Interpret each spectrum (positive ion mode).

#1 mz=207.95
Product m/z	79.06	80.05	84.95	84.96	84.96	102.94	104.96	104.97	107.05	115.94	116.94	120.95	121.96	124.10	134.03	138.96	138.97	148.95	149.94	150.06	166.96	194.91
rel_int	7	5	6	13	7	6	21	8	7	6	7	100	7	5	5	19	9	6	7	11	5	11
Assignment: Reads as inorganic or metal-containing ion. Confidence 0.65. Retention 0.4 min.

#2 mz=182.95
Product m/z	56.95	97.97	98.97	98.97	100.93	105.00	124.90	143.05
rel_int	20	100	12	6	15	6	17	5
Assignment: Reads as inorganic or metal-containing ion. Confidence 0.80. Retention 1.2 min.

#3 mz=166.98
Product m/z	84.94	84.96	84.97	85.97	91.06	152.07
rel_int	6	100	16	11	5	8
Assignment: Reads as inorganic or metal-containing ion. Confidence 0.80. Retention 6.7 min.

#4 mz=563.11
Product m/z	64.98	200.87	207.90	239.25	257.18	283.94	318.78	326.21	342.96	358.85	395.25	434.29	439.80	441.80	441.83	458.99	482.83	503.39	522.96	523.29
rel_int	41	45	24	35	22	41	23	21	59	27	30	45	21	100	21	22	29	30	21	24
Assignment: Reads as inorganic or metal-containing ion. Confidence 0.65. Retention 11.9 min.

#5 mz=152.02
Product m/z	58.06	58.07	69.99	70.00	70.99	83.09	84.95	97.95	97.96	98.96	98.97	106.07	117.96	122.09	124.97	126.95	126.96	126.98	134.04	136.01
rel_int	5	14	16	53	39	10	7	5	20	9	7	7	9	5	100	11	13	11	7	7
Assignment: Reads as inorganic or metal-containing ion. This scan alone may not settle the call. Confidence 0.78. Retention 12.8 min.

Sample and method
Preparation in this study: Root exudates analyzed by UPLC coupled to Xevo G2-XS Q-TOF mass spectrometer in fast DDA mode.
Run type: pooled QC
Data set: CoverCrop RootExudates LCMS/MS DDA
Accession: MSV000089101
